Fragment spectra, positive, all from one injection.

dict(spectrum="F1", parentMz=166.0834, mz=np.array([120.0813, 121.0852]), intensity=np.array([100, 6]), ion=["C8H10N+", ""])
ID: [M+H]+ of C9H11NO2; best candidate, uncertain: Phenylalanine, NC(Cc1ccccc1)C(=O)O. Likely class: Carboxylic acids and derivatives. Eluted at 0.8 min.
Candidates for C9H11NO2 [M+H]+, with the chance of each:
  Phenylalanine, NC(Cc1ccccc1)C(=O)O 0.62
  something else 0.38

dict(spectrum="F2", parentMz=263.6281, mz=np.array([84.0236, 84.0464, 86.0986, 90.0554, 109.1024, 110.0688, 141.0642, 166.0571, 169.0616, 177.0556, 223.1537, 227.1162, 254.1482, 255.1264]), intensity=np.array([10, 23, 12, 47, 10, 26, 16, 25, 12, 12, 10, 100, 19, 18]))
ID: Unassigned. Eluted at 1.9 min.

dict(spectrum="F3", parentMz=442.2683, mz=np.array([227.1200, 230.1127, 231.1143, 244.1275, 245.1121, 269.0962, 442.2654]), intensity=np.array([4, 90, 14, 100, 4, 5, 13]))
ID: Candidate ion formulas, none certain: C25H36N3O4+ 0.09. Eluted at 2.0 min.

dict(spectrum="F4", parentMz=444.2400, mz=np.array([173.1244, 230.1140, 244.1282, 245.1293, 444.2382]), intensity=np.array([5, 16, 100, 10, 9]), ion=["", "C9H16N3O4+", "", "", ""])
ID: Ion C19H34N5O7+, likely [M+H]+ of C19H33N5O7; structure open. A better scan would help confirm this. Eluted at 2.1 min.
Candidates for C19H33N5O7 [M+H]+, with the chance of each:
  CCC(C)C(NC(=O)C(N)CO)C(=O)N1CCCC1C(=O)NC(CCC(N)=O)C(=O)O (in silico) 0.10
  CC(C)CC(NC(=O)C(N)CO)C(=O)N1CCCC1C(=O)NC(CCC(N)=O)C(=O)O (in silico) 0.05
  something else 0.85

dict(spectrum="F5", parentMz=552.2200, mz=np.array([136.0799, 181.0530, 202.9756, 203.1018, 204.1040, 240.1005, 305.1176, 350.1329, 361.1609, 366.1579, 383.0883, 390.0815, 471.0876, 552.2258]), intensity=np.array([13, 7, 7, 100, 18, 7, 7, 18, 7, 14, 13, 7, 8, 18]), ion=["", "", "", "", "", "", "C8H21N2O10+", "", "", "", "", "C18H16NO9+", "", "C24H34N5O10+ precursor"])
ID: Best ion formula, uncertain: C24H34N5O10+. A better scan would help confirm this. Eluted at 2.1 min.
Candidates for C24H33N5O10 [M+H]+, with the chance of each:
  CC(NC(=O)C(N)CC(=O)O)C(=O)NC(Cc1ccc(O)cc1)C(=O)N1CCCC1C(=O)NC(CO)C(=O)O 0.34
  something else 0.66

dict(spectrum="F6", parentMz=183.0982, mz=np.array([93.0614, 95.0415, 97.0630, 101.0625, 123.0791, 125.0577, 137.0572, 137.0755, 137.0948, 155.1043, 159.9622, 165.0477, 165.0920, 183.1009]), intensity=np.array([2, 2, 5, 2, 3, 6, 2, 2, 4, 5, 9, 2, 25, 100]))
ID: Best ion formula, uncertain: C6H11N6O+. A better scan would help confirm this. Eluted at 2.2 min.

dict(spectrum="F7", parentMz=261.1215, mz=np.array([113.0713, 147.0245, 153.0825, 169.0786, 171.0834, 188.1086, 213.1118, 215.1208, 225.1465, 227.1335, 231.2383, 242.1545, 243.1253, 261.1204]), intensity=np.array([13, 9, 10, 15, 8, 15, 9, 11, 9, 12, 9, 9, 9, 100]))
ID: Mass differences fit HCl to 225.1465. Eluted at 2.2 min.

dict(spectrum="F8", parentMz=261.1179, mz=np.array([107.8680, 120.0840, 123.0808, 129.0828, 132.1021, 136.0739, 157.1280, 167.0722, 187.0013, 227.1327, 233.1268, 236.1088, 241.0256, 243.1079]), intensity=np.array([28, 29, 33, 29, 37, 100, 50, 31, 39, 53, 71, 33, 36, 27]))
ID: Mass differences fit H2O to 243.1079, CO to 233.1268, H2S to 227.1327. Eluted at 2.3 min.

dict(spectrum="F9", parentMz=571.3011, mz=np.array([212.0421, 215.1385, 227.1077, 230.0818, 230.1118, 231.1121, 243.1291, 251.1241, 257.0940, 280.0844, 281.1292, 325.1513, 326.1718, 571.3010]), intensity=np.array([7, 6, 6, 7, 100, 12, 15, 5, 10, 6, 7, 6, 6, 24]), ion=["", "C10H19N2O3+", "C15H15O2+", "C13H12NO3+", "", "C13H15N2O2+", "C6H19N4O6+", "", "C14H13N2O3+", "", "C17H17N2O2+", "", "C15H24N3O5+", ""])
ID: Ion C25H43N6O9+, likely [M+H]+ of C25H42N6O9; structure open. A better scan would help confirm this. Eluted at 2.4 min.
Candidates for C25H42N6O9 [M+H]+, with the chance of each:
  CCC(C)C(NC(=O)C(N)CCC(=O)O)C(=O)NC(C(=O)N1CCCC1C(=O)NC(CC(N)=O)C(=O)O)C(C)C 0.40
  something else 0.60

dict(spectrum="F10", parentMz=560.2813, mz=np.array([185.0905, 199.1090, 203.1043, 217.1178, 218.1221, 231.0985, 232.1026, 323.1459, 330.1972, 344.1824]), intensity=np.array([4, 6, 29, 100, 14, 33, 4, 4, 7, 10]), ion=["", "C9H15N2O3+", "C8H15N2O4+", "C9H17N2O4+", "", "C9H15N2O5+", "", "C12H23N2O8+", "C10H28N5O7+", "C15H26N3O6+"])
ID: Ion C24H42N5O10+, likely [M+H]+ of C24H41N5O10; structure open. Likely class: Polypeptides. Eluted at 2.5 min.
Candidates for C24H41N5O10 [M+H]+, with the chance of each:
  CCC(C)C(NC(=O)C(CCC(=O)O)NC(=O)C(N)C(C)O)C(=O)N1CCCC1C(=O)NC(C(=O)O)C(C)O (in silico) 0.10
  CC(C)CC(NC(=O)C(CCC(=O)O)NC(=O)C(N)C(C)O)C(=O)N1CCCC1C(=O)NC(C(=O)O)C(C)O (in silico) 0.05
  something else 0.85

dict(spectrum="F11", parentMz=501.1534, mz=np.array([84.0791, 120.0673, 169.0451, 177.0309, 197.0758, 243.1176, 251.1246, 257.0982, 267.1188, 282.1391, 317.0799, 324.2095, 498.3171, 501.1575]), intensity=np.array([2, 2, 2, 2, 2, 3, 4, 26, 3, 2, 2, 2, 5, 100]), ion=["", "", "", "", "", "C19H15+", "C12H20NaO4+", "", "C12H20NaO5+", "", "", "", "", "C20H30NaO13+ precursor"])
ID: Likely Kelampayoside A, COc1cc(OC2OC(COC3OCC(O)(CO)C3O)C(O)C(O)C2O)cc(OC)c1OC or a close isomer (C20H30O13, [M+Na]+). Likely class: Organooxygen compounds. This ion alone may not settle the call. Eluted at 2.5 min.

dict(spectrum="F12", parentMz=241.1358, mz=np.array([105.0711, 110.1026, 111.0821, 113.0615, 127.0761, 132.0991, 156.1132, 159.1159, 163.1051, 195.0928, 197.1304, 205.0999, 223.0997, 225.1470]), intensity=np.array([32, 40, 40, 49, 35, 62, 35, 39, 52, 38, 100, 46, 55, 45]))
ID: Low-mass fragments fit 111.0821 C7H11O+. Eluted at 2.5 min.

dict(spectrum="F13", parentMz=585.3142, mz=np.array([198.1253, 199.1111, 208.1010, 226.1149, 227.1009, 228.1071, 242.1474, 243.0492, 283.1108, 283.1557, 327.0894, 344.1801, 345.1899, 385.2406]), intensity=np.array([9, 12, 7, 11, 25, 7, 8, 7, 8, 10, 8, 100, 18, 17]), ion=["C9H16N3O2+", "C14H15O+", "", "C5H16N5O5+", "", "", "C6H20N5O5+", "", "", "", "C7H15N6O9+", "", "", ""])
ID: Ion C26H45N6O9+, likely [M+H]+ of C26H44N6O9; structure open. A better scan would help confirm this. Eluted at 2.6 min.

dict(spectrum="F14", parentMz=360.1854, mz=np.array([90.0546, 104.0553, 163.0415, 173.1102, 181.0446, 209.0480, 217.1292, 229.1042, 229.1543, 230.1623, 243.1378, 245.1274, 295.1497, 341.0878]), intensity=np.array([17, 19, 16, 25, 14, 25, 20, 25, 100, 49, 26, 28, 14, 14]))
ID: Low-mass fragments fit 90.0546 C3H8NO2+. Eluted at 2.7 min.

dict(spectrum="F15", parentMz=397.2021, mz=np.array([143.0860, 183.1496, 211.1432, 229.1545, 238.1170, 239.0867, 239.1267, 244.1261, 266.1188, 289.0946, 351.2054, 352.1961, 379.1909, 397.2065]), intensity=np.array([11, 24, 14, 88, 17, 11, 11, 11, 63, 11, 100, 35, 16, 46]), ion=["C11H11+", "C10H19N2O+", "C11H19N2O2+", "C11H21N2O3+", "", "", "", "", "C17H16NO2+", "", "C17H27N4O4+", "", "", "C18H29N4O6+ precursor"])
ID: Ion C18H29N4O6+, likely [M+H]+ of C18H28N4O6; structure open. A better scan would help confirm this. Eluted at 2.7 min.
Candidates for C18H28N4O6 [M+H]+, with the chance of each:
  CCC(C)C(NC(=O)C1CCCN1C(=O)CNC(=O)C1CCC(=O)N1)C(=O)O (in silico) 0.13
  CC(C)CC(NC(=O)C1CCCN1C(=O)CNC(=O)C1CCC(=O)N1)C(=O)O (in silico) 0.03
  something else 0.84

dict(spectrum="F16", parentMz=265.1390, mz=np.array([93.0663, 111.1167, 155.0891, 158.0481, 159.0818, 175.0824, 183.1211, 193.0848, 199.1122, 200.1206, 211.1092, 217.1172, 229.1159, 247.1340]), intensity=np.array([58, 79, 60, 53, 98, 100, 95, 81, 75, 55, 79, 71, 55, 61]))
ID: Mass differences fit 3 H2O to 211.1092. Low-mass fragments fit 111.1167 C8H15+. Eluted at 2.7 min.

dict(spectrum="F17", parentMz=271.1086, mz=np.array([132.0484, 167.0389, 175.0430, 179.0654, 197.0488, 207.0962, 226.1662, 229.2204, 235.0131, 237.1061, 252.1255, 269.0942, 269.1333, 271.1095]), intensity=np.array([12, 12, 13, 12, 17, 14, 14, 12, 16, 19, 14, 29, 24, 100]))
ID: Mass differences fit CH2O2 + H2O to 207.0962. Eluted at 2.7 min.

dict(spectrum="F18", parentMz=467.1818, mz=np.array([140.0764, 141.1668, 149.0742, 153.1219, 159.1095, 225.1107, 237.1125, 239.1194, 266.1351, 281.1384, 283.1374, 336.1280, 377.1475, 465.1803]), intensity=np.array([63, 66, 67, 63, 59, 95, 73, 64, 58, 76, 70, 68, 61, 100]), ion=["", "", "", "", "", "", "", "", "", "", "C11H23O8+", "", "C16H25O10+", ""])
ID: Composition C21H32NaO10+; not identified further. Likely class: Prenol lipids. This ion alone may not settle the call. Eluted at 2.7 min.

dict(spectrum="F19", parentMz=342.2320, mz=np.array([183.1502, 211.1432, 229.1541, 230.1562]), intensity=np.array([10, 15, 100, 14]), ion=["C10H19N2O+", "C11H19N2O2+", "C11H21N2O3+", ""])
ID: Ion C17H32N3O4+, likely [M+H]+ of C17H31N3O4; structure open. Eluted at 2.8 min.
Candidates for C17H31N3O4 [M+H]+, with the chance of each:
  diprotin A, CCC(C)C(N)C(=O)N1CCCC1C(=O)NC(C(=O)O)C(C)CC 0.19
  Leu-Pro-Ile, CCC(C)C(NC(=O)C1CCCN1C(=O)C(N)CC(C)C)C(=O)O 0.05
  Ile-Pro-Leu, CCC(C)C(N)C(=O)N1CCCC1C(=O)NC(CC(C)C)C(=O)O 0.04
  something else 0.72

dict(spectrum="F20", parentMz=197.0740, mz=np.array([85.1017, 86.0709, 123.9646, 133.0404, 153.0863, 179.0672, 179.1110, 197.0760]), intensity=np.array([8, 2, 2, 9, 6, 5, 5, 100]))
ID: Mass differences fit CO2 to 153.0863. Low-mass fragments fit 85.1017 C6H13+. Candidate ion formulas, none certain: C7H18O2PS+ 0.15. Eluted at 2.8 min.

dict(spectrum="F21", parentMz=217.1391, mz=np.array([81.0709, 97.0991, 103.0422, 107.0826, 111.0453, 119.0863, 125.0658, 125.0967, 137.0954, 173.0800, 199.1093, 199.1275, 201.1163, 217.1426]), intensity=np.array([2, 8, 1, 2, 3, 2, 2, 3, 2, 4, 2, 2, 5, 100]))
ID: Low-mass fragments fit 81.0709 C6H9+. Eluted at 2.9 min.

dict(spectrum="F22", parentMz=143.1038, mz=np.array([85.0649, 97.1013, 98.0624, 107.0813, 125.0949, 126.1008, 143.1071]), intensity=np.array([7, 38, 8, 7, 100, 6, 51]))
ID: Mass differences fit H2O to 125.0949. Eluted at 2.9 min.

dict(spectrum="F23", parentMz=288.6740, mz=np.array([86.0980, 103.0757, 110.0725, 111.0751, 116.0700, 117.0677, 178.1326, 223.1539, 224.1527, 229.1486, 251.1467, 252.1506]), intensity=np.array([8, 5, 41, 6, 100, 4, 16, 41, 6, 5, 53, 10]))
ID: Low-mass fragments fit 86.0980 C5H12N+. Eluted at 2.9 min.

dict(spectrum="F24", parentMz=576.3427, mz=np.array([178.1326, 183.1468, 211.1412, 212.1447, 223.1209, 223.1523, 224.1616, 251.1500, 252.1527, 326.2038, 327.2165, 461.2877, 462.2910, 576.3500]), intensity=np.array([19, 19, 36, 6, 5, 22, 9, 34, 7, 16, 6, 7, 8, 100]), ion=["C10H16N3+", "", "C6H19N4O4+", "", "", "", "", "", "", "C11H28N5O6+", "", "", "C27H36N5O2+", "C28H46N7O6+ precursor"])
ID: Ion C28H46N7O6+, likely [M+H]+ of C28H45N7O6; structure open. Likely class: Polypeptides. A better scan would help confirm this. Eluted at 2.9 min.
Candidates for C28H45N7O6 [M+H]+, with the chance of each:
  CC(C)CC(NC(=O)C1CCCN1C(=O)C(CC(C)C)NC(=O)C(N)Cc1cnc[nH]1)C(=O)N1CCCC1C(=O)O 0.11
  CCC(C)C(NC(=O)C1CCCN1C(=O)C(NC(=O)C(N)Cc1cnc[nH]1)C(C)CC)C(=O)N1CCCC1C(=O)O (in silico) 0.03
  CCC(C)C(NC(=O)C(N)Cc1cnc[nH]1)C(=O)N1CCCC1C(=O)NC(CC(C)C)C(=O)N1CCCC1C(=O)O (in silico) 0.03
  something else 0.83

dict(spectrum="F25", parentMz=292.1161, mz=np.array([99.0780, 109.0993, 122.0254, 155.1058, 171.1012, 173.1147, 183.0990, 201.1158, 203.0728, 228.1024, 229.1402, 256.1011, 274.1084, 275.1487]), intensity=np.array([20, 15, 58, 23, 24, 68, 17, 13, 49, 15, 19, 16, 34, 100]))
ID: Mass differences fit H2O to 274.1084, CH2O2 + H2O to 228.1024. Eluted at 3.0 min.

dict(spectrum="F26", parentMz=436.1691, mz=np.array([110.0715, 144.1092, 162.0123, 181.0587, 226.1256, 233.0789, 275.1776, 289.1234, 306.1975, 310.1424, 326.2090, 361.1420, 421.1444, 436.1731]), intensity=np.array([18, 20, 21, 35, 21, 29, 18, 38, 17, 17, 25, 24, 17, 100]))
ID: Mass differences fit C2H5NO2 to 361.1420. Eluted at 3.0 min.

dict(spectrum="F27", parentMz=496.2679, mz=np.array([183.1497, 184.0798, 199.0977, 238.1171, 266.1141, 267.1543, 283.1476, 351.2006, 352.2079, 379.1942, 380.2032, 450.2695, 478.2663, 496.2729]), intensity=np.array([51, 11, 13, 14, 51, 15, 13, 73, 24, 100, 15, 17, 19, 91]), ion=["C10H19N2O+", "", "", "", "C12H16N3O4+", "C10H23N2O6+", "", "", "C14H30N3O7+", "", "", "C22H36N5O5+", "C23H36N5O6+", "C23H38N5O7+ precursor"])
ID: Ion C23H38N5O7+, likely [M+H]+ of C23H37N5O7; structure open. A better scan would help confirm this. Eluted at 3.0 min.
Candidates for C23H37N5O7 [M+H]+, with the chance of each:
  CCC(C)C(NC(=O)C1CCCN1C(=O)CNC(=O)C1CCC(=O)N1)C(=O)NC(C(=O)O)C(C)C (in silico) 0.11
  CC(C)CC(NC(=O)C1CCCN1C(=O)CNC(=O)C1CCC(=O)N1)C(=O)NC(C(=O)O)C(C)C (in silico) 0.03
  something else 0.86

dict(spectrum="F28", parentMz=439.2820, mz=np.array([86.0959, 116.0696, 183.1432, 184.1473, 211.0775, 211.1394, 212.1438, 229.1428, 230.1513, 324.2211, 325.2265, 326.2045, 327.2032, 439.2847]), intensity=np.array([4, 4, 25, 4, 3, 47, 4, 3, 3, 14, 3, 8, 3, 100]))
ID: Low-mass fragments fit 116.0696 C5H10NO2+, 86.0959 C5H12N+. Eluted at 3.1 min.

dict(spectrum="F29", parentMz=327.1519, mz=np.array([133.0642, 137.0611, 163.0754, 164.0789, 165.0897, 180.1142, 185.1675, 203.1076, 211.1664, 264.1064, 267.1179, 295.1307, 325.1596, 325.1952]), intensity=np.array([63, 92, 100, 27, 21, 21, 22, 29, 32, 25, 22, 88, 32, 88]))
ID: Mass differences fit CH4O to 295.1307. Eluted at 3.1 min.

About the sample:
Organism: Mus musculus
Instrument: maXis
Preparation in this study: Mouse samples and SA113 culture extracts (EtOAc/CHCl3 or MeOH) analysed by LC-MS on a maXis qTOF instrument.
Run details: group: G2
Study: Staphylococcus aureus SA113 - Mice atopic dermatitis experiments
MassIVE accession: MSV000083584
